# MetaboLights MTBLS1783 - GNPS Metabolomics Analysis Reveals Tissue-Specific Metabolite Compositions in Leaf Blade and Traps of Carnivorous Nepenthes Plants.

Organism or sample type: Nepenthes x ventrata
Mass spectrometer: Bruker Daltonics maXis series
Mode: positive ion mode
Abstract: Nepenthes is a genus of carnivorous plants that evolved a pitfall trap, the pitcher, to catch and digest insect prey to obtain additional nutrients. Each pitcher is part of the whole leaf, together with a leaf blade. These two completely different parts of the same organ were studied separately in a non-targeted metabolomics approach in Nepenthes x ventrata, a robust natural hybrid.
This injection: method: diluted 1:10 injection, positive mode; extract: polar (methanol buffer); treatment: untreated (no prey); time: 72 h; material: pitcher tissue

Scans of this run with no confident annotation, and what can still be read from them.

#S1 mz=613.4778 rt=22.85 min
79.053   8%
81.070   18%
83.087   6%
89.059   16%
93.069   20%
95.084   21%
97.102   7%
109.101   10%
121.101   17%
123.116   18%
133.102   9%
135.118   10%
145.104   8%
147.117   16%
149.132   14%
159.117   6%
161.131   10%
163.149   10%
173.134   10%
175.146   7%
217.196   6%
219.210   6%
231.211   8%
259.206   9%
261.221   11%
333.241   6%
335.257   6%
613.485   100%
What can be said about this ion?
C39H65O5+; most likely C39H64O5 as [M+H]+. No structure assigned.
Assigned peaks: 79.053 C6H7+; 81.070 C6H9+; 93.069 C7H9+; 95.084 C7H11+; 97.102 C7H13+; 109.101 C8H13+; 121.101 C9H13+; 123.116 C9H15+; 133.102 C10H13+; 147.117 C11H15+; 149.132 C11H17+; 159.117 C12H15+; 217.196 C16H25+; 219.210 C16H27+; 231.211 C17H27+; 259.206 C18H27O+; 261.221 C18H29O+; 333.241 C21H33O3+; 335.257 C21H35O3+; 613.485 C39H65O5+ precursor

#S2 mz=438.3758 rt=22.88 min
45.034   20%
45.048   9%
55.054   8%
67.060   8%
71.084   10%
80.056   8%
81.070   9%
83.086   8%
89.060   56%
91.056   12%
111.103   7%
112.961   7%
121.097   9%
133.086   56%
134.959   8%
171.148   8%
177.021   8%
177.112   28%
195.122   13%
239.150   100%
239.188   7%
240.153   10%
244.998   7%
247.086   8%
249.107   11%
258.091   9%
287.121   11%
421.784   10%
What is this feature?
Ion formula probably C23H52NO6+.
Structure candidates for C23H48O6 [M+NH4]+, most likely first: 2-[2-[2-[2-(2-tridecoxyethoxy)ethoxy]ethoxy]ethoxy]ethanol, CCCCCCCCCCCCCOCCOCCOCCOCCOCCO: 0.39; CCCCCCCCCC(CCC)OCCOCCOCCOCCOCCO: 0.03; none of these: 0.58
Assigned peaks: 45.034 C2H5O+; 55.054 C4H7+; 71.084 C5H11+; 81.070 C6H9+; 83.086 C6H11+; 195.122 C8H19O5+; 239.150 C10H23O6+

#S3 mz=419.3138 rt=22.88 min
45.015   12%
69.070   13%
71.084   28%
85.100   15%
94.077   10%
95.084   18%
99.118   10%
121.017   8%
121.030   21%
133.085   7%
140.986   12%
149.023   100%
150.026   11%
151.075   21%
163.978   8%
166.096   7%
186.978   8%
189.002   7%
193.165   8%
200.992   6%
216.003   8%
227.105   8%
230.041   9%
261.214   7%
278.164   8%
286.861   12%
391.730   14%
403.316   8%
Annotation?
[M+H]+ of C26H42O4; a weak lead is Diisononyl phthalate, CC(C)CCCCCCOC(=O)c1ccccc1C(=O)OCCCCCCC(C)C or something close to it.
Assigned peaks: 69.070 C5H9+; 85.100 C6H13+; 95.084 C7H11+; 149.023 C8H5O3+; 151.075 C9H11O2+; 227.105 C15H15O2+

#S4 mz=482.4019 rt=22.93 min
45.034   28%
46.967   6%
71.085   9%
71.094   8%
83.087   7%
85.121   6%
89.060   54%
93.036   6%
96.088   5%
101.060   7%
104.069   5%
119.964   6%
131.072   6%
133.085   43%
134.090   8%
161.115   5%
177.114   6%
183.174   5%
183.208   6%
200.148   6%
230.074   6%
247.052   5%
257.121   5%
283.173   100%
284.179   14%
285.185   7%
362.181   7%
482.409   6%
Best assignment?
C25H56NO7+; most likely C25H52O7 as [M+NH4]+. No structure assigned.
Structure candidates for C25H52O7 [M+NH4]+, most likely first: CCCCCCCCCCCCCOCCOCCOCCOCCOCCOCCO: 0.12; CCCCCCCCCCCC(C)OCCOCCOCCOCCOCCOCCO (in silico): 0.07; none of these: 0.81
Assigned peaks: 45.034 C2H5O+; 71.085 C5H11+; 101.060 C5H9O2+; 183.174 C12H23O+; 283.173 C12H27O7+; 482.409 C25H56NO7+ precursor

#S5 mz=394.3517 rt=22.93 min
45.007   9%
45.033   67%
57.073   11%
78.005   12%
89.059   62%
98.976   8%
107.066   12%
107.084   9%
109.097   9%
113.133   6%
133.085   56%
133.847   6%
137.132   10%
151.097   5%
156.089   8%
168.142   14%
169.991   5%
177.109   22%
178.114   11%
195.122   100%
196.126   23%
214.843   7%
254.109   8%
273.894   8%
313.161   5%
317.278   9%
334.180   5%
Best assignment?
C21H48NO5+; most likely C21H44O5 as [M+NH4]+. No structure assigned. Likely class: Organooxygen compounds. This scan alone may not settle the call.
Structure candidates for C21H44O5 [M+NH4]+, most likely first: 2-[2-[2-(2-tridecoxyethoxy)ethoxy]ethoxy]ethanol, CCCCCCCCCCCCCOCCOCCOCCOCCO: 0.14; CCCCCCCCCCCC(C)OCCOCCOCCOCCO (in silico): 0.03; none of these: 0.83
Assigned peaks: 45.033 C2H5O+; 113.133 C8H17+; 137.132 C10H17+; 151.097 C6H15O4+; 195.122 C8H19O5+

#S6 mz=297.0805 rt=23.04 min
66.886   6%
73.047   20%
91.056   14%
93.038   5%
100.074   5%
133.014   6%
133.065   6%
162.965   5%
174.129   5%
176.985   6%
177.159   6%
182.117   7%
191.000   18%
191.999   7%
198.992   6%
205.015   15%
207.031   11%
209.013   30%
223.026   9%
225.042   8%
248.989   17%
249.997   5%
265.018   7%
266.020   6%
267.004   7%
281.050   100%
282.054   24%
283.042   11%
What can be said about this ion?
Tentatively Fluzinamide, CNC(=O)N1CC(Oc2cccc(C(F)(F)F)c2)C1 (C12H13F3N2O2, [M+Na]+). This scan alone may not settle the call.
Structure candidates for C12H13F3N2O2 [M+Na]+, most likely first: Fluzinamide, CNC(=O)N1CC(Oc2cccc(C(F)(F)F)c2)C1: 0.52; none of these: 0.48
Assigned peaks: 91.056 C4H8FO+; 209.013 C7H4F2N2NaO2+; 281.050 C11H9F3N2NaO2+

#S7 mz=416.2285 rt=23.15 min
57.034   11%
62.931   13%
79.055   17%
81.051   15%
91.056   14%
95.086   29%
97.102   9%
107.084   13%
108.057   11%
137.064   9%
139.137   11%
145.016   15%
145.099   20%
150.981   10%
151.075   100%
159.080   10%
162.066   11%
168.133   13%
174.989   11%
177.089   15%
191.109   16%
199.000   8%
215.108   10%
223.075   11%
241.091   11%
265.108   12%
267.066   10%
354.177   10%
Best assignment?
Small ions: 97.102 C7H13+, 95.086 C7H11+, 79.055 C6H7+, 57.034 C3H5O+.

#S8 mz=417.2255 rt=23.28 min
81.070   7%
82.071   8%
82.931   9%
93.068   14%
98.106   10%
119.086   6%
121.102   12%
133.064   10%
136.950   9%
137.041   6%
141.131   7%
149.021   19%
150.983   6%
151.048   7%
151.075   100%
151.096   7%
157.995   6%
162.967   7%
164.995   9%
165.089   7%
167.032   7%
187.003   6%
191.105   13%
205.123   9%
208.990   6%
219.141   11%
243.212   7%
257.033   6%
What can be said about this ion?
Ion formula probably C24H33O6+.
Assigned peaks: 81.070 C6H9+; 119.086 C9H11+; 121.102 C9H13+; 133.064 C9H9O+; 151.075 C9H11O2+; 151.096 C6H15O4+; 191.105 C12H15O2+; 205.123 C13H17O2+; 243.212 C18H27+

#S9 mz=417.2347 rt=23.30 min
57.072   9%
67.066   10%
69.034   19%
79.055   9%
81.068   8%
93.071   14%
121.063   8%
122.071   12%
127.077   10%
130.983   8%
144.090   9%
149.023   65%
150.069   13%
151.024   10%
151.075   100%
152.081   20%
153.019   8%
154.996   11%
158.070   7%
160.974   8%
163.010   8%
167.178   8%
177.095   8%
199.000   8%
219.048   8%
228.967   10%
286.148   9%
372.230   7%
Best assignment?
Small ions: 167.178 C12H23+, 93.071 C7H9+, 79.055 C6H7+.

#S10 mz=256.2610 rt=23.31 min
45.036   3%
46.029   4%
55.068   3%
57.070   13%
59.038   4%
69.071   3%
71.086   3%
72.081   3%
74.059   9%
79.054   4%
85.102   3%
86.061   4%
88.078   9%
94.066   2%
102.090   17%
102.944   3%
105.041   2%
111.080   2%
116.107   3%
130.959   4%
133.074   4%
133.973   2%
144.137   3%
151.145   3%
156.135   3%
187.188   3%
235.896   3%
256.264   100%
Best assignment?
Ion formula probably C16H34NO+.

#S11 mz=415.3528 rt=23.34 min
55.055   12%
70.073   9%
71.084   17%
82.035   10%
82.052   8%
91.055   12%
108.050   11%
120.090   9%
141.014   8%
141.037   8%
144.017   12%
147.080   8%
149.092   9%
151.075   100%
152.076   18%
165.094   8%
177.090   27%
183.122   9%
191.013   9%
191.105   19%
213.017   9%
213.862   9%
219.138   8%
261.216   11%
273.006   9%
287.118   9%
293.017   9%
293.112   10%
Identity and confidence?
Ion formula probably C28H47O2+. This scan alone may not settle the call.
Structure candidates for C28H46O2 [M+H]+, most likely first: CC(C)=CCCC(C)CCCC(C)CCCC1(C)CCc2cc(O)c(C)c(C)c2O1: 0.10; CC(=CCCC1(C)CCc2cc(O)c(C)c(C)c2O1)CCCC(C)CCCC(C)C: 0.04; CC(=CCCC(C)CCCC1(C)CCc2cc(O)c(C)c(C)c2O1)CCCC(C)C: 0.04; CC(C)=CCCC(C)CCCC(C)CCCC1(C)CCc2c(C)c(O)cc(C)c2O1: 0.04; CC(=CCCC(C)CCCC1(C)CCc2c(C)c(O)cc(C)c2O1)CCCC(C)C: 0.03; none of these: 0.75
Assigned peaks: 55.055 C4H7+; 91.055 C7H7+; 147.080 C10H11O+; 151.075 C9H11O2+; 177.090 C11H13O2+; 191.105 C12H15O2+; 219.138 C14H19O2+

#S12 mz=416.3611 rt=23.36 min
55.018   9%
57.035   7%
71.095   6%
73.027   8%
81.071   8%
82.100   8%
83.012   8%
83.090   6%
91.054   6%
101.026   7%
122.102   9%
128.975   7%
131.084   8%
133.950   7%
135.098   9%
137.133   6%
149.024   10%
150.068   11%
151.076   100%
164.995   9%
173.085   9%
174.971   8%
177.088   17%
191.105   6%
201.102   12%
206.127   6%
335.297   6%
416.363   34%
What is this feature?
Small ions: 137.133 C10H17+, 91.054 C7H7+, 83.012 C4H3O2+, 73.027 C3H5O2+, 55.018 C3H3O+.

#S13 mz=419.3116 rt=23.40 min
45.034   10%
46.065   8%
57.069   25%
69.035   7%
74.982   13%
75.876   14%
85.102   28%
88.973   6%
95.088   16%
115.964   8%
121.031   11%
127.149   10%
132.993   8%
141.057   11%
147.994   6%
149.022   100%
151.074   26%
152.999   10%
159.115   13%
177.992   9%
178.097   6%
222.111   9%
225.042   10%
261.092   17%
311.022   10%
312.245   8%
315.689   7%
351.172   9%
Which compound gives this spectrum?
C26H43O4+; most likely C26H42O4 as [M+H]+. No structure assigned.
Structure candidates for C26H42O4 [M+H]+, most likely first: Diisononyl phthalate, CC(C)CCCCCCOC(=O)c1ccccc1C(=O)OCCCCCCC(C)C: 0.18; none of these: 0.82
Assigned peaks: 45.034 C2H5O+; 57.069 C4H9+; 85.102 C6H13+; 149.022 C8H5O3+

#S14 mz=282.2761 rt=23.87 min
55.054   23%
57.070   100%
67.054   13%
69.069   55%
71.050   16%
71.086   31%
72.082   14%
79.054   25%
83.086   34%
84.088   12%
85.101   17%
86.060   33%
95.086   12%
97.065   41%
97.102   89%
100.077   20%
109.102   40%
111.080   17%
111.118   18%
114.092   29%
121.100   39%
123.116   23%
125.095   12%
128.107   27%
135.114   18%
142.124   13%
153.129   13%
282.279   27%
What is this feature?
C18H36NO+; most likely C18H35NO as [M+H]+. No structure assigned.
Assigned peaks: 55.054 C4H7+; 57.070 C4H9+; 67.054 C5H7+; 69.069 C5H9+; 71.086 C5H11+; 72.082 C4H10N+; 79.054 C6H7+; 83.086 C6H11+; 85.101 C6H13+; 86.060 C4H8NO+; 95.086 C7H11+; 97.065 C6H9O+; 97.102 C7H13+; 111.080 C7H11O+; 111.118 C8H15+; 114.092 C6H12NO+; 121.100 C9H13+; 123.116 C9H15+; 125.095 C8H13O+; 128.107 C7H14NO+; 282.279 C18H36NO+ precursor

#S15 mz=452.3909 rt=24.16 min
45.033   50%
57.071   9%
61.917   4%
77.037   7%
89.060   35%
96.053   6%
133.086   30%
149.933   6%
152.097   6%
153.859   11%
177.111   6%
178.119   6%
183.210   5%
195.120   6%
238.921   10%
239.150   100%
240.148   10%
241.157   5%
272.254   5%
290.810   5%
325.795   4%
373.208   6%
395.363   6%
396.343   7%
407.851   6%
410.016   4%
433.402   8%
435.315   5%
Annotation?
Ion formula probably C24H54NO6+. This scan alone may not settle the call.
Structure candidates for C24H50O6 [M+NH4]+, most likely first: CCCCCCCCCCCCCCOCCOCCOCCOCCOCCO: 0.27; CCCCCCCOCCOCCOCCOCCOCCOCCCCCCC: 0.06; none of these: 0.67
Assigned peaks: 45.033 C2H5O+; 57.071 C4H9+; 183.210 C13H27+; 239.150 C10H23O6+

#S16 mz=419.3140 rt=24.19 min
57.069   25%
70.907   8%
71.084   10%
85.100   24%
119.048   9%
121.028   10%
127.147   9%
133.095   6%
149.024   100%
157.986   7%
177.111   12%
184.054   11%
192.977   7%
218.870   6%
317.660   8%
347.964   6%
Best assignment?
Candidate ion formulas, none certain: C26H43O4+, score 0.62. The first would be C26H42O4 as [M+H]+. If C26H43O4+: fragments: 149.024 C8H5O3+, 121.028 C7H5O2+, 119.048 C8H7O+, 85.100 C6H13+, 57.069 C4H9+. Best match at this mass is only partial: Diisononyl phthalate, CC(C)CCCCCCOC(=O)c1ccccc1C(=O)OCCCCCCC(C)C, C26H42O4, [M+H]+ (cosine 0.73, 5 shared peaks).

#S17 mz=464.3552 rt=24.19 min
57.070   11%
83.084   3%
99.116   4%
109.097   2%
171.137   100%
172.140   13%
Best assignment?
Tentatively Tetraethylene glycol di(2-ethylhexanoate), CCCCC(CC)C(=O)OCCOCCOCCOCCOC(=O)C(CC)CCCC (C24H46O7, [M+NH4]+).
Structure candidates for C24H46O7 [M+NH4]+, most likely first: Tetraethylene glycol di(2-ethylhexanoate), CCCCC(CC)C(=O)OCCOCCOCCOCCOC(=O)C(CC)CCCC: 0.64; none of these: 0.36
Assigned peaks: 57.070 C4H9+; 99.116 C7H15+; 171.137 C10H19O2+

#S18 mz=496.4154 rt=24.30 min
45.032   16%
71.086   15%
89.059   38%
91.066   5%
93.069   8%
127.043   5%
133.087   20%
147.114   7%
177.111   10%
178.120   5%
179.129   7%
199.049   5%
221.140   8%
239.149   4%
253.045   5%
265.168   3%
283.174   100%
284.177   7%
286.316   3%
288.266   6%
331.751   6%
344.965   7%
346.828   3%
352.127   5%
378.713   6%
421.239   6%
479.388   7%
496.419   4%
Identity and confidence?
Ion formula probably C26H58NO7+.
Structure candidates for C26H54O7 [M+NH4]+, most likely first: 3,6,9,12,15,18-Hexaoxadotriacontan-1-ol, CCCCCCCCCCCCCCOCCOCCOCCOCCOCCOCCO: 0.17; CCCCCCCCCCCCC(C)OCCOCCOCCOCCOCCOCCO (in silico): 0.07; none of these: 0.76
Assigned peaks: 45.032 C2H5O+; 71.086 C5H11+; 93.069 C7H9+; 283.174 C12H27O7+; 496.419 C26H58NO7+ precursor

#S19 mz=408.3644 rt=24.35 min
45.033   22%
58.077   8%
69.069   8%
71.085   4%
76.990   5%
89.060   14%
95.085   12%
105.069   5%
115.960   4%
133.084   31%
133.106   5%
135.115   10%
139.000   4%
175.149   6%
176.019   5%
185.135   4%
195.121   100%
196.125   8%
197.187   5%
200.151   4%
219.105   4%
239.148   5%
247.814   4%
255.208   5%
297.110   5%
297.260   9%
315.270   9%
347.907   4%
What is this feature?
C22H50NO5+; most likely C22H46O5 as [M+NH4]+. No structure assigned. This scan alone may not settle the call.
Structure candidates for C22H46O5 [M+NH4]+, most likely first: 2-[2-[2-(2-tetradecoxyethoxy)ethoxy]ethoxy]ethanol, CCCCCCCCCCCCCCOCCOCCOCCOCCO: 0.24; none of these: 0.76
Assigned peaks: 45.033 C2H5O+; 69.069 C5H9+; 71.085 C5H11+; 95.085 C7H11+; 105.069 C8H9+; 135.115 C10H15+; 175.149 C13H19+; 195.121 C8H19O5+
